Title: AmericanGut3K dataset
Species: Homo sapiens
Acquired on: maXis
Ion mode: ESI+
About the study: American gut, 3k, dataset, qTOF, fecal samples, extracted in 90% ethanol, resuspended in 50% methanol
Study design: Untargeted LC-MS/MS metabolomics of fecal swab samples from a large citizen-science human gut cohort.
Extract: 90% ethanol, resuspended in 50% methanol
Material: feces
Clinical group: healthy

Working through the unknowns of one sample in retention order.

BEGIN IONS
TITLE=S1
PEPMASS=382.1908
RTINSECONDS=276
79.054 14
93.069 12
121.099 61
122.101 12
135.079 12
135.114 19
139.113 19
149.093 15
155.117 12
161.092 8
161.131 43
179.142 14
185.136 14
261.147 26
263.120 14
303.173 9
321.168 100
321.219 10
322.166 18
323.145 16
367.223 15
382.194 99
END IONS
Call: Low-mass fragments fit 93.069 C7H9+, 79.054 C6H7+.

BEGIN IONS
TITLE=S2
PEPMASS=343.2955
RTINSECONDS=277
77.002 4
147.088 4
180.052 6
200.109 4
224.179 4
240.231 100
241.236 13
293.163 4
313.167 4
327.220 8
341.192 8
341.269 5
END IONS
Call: Ion formula C19H39N2O3+; adduct and structure open. Likely class: Carboxylic acids and derivatives. A better scan would help confirm this. Estimated probability 0.98.
Assigned peaks: m/z 240.231 C15H30NO+

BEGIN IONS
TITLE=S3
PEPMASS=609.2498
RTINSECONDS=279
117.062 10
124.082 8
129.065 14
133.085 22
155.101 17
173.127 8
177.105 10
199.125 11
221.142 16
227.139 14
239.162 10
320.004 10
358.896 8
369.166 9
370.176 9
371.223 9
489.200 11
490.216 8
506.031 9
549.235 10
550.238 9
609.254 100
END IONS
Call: Ion formula probably C28H42NaO13+. A better scan would help confirm this.

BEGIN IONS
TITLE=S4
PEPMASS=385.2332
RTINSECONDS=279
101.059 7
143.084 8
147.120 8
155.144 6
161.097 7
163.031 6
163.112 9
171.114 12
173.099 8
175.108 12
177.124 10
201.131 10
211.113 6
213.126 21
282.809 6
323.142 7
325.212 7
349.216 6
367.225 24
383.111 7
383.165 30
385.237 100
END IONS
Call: Ion formula probably C22H34NaO4+. A better scan would help confirm this.

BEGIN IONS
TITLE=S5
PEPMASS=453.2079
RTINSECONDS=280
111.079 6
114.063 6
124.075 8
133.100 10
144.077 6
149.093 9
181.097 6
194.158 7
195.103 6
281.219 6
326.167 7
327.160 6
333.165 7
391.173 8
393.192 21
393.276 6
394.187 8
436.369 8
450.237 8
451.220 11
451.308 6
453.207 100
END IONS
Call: Ion formula probably C21H34NaO9+. A better scan would help confirm this.

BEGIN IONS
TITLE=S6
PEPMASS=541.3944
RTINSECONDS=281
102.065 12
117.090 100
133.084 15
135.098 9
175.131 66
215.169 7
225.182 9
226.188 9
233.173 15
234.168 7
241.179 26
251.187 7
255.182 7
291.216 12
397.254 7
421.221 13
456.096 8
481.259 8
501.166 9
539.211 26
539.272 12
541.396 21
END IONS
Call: [M+H]+ of C27H56O10, probably PPG (9), CC(O)COC(C)COC(C)COC(C)COC(C)COC(C)COC(C)COC(C)COC(C)CO. Likely class: Organooxygen compounds. Estimated probability 0.83.
Ranked candidates for C27H56O10 [M+H]+: PPG (9), CC(O)COC(C)COC(C)COC(C)COC(C)COC(C)COC(C)COC(C)COC(C)CO, p=0.83; other, p=0.17
Assigned peaks: m/z 117.090 C6H13O2+; m/z 233.173 C12H25O4+; m/z 241.179 C14H25O3+; m/z 291.216 C15H31O5+; m/z 541.396 C27H57O10+ (precursor)

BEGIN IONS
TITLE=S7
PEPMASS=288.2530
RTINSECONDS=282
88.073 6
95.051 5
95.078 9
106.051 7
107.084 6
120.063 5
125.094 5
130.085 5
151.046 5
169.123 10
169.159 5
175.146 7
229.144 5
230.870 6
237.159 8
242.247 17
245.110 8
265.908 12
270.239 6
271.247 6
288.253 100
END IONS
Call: C16H34NO3+; most likely C16H33NO3 as [M+H]+. No structure assigned.

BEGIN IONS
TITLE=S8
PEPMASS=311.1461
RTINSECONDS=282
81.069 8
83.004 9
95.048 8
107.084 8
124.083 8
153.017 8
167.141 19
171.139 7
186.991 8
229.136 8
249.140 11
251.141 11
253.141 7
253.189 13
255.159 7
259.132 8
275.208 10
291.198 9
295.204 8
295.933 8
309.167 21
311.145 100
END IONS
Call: Low-mass fragments fit 81.069 C6H9+.
